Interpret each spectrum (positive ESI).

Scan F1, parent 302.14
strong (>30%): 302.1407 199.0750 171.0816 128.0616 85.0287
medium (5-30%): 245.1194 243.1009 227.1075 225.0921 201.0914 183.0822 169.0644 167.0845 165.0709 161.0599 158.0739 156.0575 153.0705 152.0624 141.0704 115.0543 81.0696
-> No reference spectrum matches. Formula: undetermined. Low-mass fragments fit 141.0704 C11H9+, 115.0543 C9H7+, 85.0287 C4H5O2+, 81.0696 C6H9+. Retention 6.1 min.

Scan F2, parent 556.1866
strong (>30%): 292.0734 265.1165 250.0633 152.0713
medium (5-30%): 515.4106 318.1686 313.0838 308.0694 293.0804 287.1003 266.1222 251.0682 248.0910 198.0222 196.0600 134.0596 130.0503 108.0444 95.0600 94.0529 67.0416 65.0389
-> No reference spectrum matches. Formula: undetermined. Low-mass fragments fit 134.0596 C8H8NO+, 130.0503 C5H8NO3+, 108.0444 C6H6NO+, 95.0600 C5H7N2+, 65.0389 C5H5+. Retention 6.2 min.

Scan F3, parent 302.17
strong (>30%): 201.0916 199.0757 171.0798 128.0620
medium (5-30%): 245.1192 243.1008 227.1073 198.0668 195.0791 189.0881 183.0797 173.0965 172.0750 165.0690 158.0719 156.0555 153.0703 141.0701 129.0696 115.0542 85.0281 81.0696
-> Reads as calcium adduct ion (CaC13H30N2OS+). Retention 6.3 min.

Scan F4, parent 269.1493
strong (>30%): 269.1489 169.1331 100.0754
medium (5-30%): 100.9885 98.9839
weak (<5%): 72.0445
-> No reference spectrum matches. Formula: undetermined. Low-mass fragments fit 169.1331 C9H17N2O+, 100.0754 C5H10NO+. Retention 6.4 min.

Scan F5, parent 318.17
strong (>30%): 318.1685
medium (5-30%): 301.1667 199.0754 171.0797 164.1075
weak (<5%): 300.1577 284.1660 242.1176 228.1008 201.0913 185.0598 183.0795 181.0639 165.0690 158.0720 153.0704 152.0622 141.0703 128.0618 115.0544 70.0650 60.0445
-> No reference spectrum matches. Formula: undetermined. Low-mass fragments fit 164.1075 C10H14NO+, 141.0703 C11H9+, 115.0544 C9H7+, 70.0650 C4H8N+, 60.0445 C2H6NO+. Often a marker: 70.0650 (proline immonium); isomers are possible. Retention 6.4 min.

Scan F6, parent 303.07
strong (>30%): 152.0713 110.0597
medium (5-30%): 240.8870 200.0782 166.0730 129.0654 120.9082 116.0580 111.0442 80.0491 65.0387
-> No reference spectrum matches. Formula: undetermined. Low-mass fragments fit 129.0654 C5H9N2O2+, 111.0442 C6H7O2+, 110.0597 C6H8NO+, 80.0491 C5H6N+, 65.0387 C5H5+. Retention 6.4 min.

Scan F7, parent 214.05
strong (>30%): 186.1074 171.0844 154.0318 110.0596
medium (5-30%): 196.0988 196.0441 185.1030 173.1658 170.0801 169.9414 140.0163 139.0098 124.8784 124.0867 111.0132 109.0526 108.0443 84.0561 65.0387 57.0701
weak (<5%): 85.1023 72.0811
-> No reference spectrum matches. Formula: undetermined. Low-mass fragments fit 108.0443 C6H6NO+, 65.0387 C5H5+. Retention 6.4 min.

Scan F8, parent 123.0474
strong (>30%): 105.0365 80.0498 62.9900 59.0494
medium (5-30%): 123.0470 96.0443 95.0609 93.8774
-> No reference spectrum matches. Formula: undetermined. Low-mass fragments fit 59.0494 C3H7O+. Retention 6.5 min.

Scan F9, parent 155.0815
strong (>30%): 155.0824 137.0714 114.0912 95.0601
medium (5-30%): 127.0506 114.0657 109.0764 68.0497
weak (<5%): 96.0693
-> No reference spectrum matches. Formula: undetermined. Low-mass fragments fit 137.0714 C7H9N2O+, 127.0506 C5H7N2O2+, 114.0657 C4H8N3O+, 109.0764 C6H9N2+, 95.0601 C5H7N2+, 68.0497 C4H6N+. Retention 6.6 min.

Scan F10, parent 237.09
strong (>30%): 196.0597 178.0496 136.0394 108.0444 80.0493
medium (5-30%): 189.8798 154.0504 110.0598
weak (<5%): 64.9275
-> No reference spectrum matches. Formula: undetermined. Low-mass fragments fit 80.0493 C5H6N+. Retention 6.6 min.

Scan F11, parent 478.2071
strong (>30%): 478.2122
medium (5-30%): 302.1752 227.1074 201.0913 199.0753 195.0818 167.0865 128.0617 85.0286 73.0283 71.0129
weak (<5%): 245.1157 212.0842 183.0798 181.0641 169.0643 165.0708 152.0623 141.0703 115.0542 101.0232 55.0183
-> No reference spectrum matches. Formula: undetermined. Low-mass fragments fit 141.0703 C11H9+, 115.0542 C9H7+, 101.0232 C4H5O3+, 85.0286 C4H5O2+, 73.0283 C3H5O2+, 71.0129 C3H3O2+, 55.0183 C3H3O+. Retention 6.6 min.

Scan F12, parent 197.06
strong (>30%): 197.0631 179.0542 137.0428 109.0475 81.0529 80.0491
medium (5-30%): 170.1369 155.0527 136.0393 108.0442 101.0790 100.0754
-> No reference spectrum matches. Formula: undetermined. Low-mass fragments fit 100.0754 C5H10NO+, 80.0491 C5H6N+. Retention 6.9 min.

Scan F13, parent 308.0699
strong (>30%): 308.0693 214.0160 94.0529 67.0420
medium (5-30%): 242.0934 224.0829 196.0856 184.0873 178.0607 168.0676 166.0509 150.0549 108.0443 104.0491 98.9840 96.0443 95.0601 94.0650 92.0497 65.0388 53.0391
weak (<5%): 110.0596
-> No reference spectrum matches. Formula: undetermined. Low-mass fragments fit 110.0596 C6H8NO+, 108.0443 C6H6NO+, 104.0491 C7H6N+, 96.0443 C5H6NO+, 95.0601 C5H7N2+, 94.0650 C6H8N+, 92.0497 C6H6N+, 65.0388 C5H5+, 53.0391 C4H5+. Retention 7.1 min.

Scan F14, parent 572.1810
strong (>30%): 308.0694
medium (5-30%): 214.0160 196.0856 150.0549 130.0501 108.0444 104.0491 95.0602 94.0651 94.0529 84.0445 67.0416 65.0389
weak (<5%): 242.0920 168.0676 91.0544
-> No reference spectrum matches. Formula: undetermined. Low-mass fragments fit 130.0501 C5H8NO3+, 108.0444 C6H6NO+, 104.0491 C7H6N+, 95.0602 C5H7N2+, 94.0651 C6H8N+, 84.0445 C4H6NO+, 65.0389 C5H5+. Retention 7.2 min.

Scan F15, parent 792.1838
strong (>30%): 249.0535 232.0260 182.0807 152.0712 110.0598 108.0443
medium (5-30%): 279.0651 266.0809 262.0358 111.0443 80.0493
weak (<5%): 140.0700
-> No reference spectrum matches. Formula: undetermined. Low-mass fragments fit 111.0443 C6H7O2+, 110.0598 C6H8NO+, 108.0443 C6H6NO+, 80.0493 C5H6N+. Retention 7.2 min.

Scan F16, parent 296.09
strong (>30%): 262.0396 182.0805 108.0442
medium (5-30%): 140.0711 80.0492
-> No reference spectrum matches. Formula: undetermined. Low-mass fragments fit 140.0711 C7H10NO2+, 108.0442 C6H6NO+, 80.0492 C5H6N+. Retention 7.2 min.

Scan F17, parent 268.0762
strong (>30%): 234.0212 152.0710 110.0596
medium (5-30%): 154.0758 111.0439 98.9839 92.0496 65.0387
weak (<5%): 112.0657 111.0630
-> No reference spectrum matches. Formula: undetermined. Low-mass fragments fit 152.0710 C8H10NO2+, 111.0439 C6H7O2+, 110.0596 C6H8NO+, 92.0496 C6H6N+, 65.0387 C5H5+. Retention 7.2 min.

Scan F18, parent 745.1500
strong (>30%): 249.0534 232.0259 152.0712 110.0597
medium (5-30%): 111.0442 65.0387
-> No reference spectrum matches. Formula: undetermined. Low-mass fragments fit 111.0442 C6H7O2+, 110.0597 C6H8NO+, 65.0387 C5H5+. Retention 7.3 min.

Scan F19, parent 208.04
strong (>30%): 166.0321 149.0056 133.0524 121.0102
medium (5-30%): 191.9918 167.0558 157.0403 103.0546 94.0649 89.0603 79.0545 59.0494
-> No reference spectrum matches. Formula: undetermined. Low-mass fragments fit 59.0494 C3H7O+. Retention 7.5 min.

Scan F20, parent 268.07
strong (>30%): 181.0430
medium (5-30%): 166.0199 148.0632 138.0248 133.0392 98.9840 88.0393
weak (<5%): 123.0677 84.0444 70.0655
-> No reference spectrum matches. Formula: undetermined. Low-mass fragments fit 133.0392 C7H5N2O+, 88.0393 C3H6NO2+. Retention 7.5 min.

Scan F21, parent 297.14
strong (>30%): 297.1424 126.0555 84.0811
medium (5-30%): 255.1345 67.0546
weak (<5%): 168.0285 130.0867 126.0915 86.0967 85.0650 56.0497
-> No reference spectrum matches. Formula: undetermined. Low-mass fragments fit 130.0867 C6H12NO2+, 85.0650 C5H9O+, 84.0811 C5H10N+, 67.0546 C5H7+. Often a marker: 84.0811 (lysine or pipecolate immonium); isomers are possible. Retention 7.6 min.

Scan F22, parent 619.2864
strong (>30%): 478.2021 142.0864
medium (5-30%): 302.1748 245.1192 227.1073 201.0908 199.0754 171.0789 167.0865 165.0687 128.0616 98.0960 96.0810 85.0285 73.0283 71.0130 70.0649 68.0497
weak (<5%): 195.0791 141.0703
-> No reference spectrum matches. Formula: undetermined. Low-mass fragments fit 142.0864 C7H12NO2+, 98.0960 C6H12N+, 96.0810 C6H10N+, 85.0285 C4H5O2+, 73.0283 C3H5O2+, 71.0130 C3H3O2+, 70.0649 C4H8N+, 68.0497 C4H6N+. Retention 7.7 min.

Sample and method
Organism: Homo sapiens
MS platform: Q Exactive
Extract: chloroform/methanol/water (1:3:1)
Smoking: NonSmoker
Method: pHILIC, Q Exactive, positive mode MS/MS
Clinical group: resistant hypertension patients
Material: urine
Title: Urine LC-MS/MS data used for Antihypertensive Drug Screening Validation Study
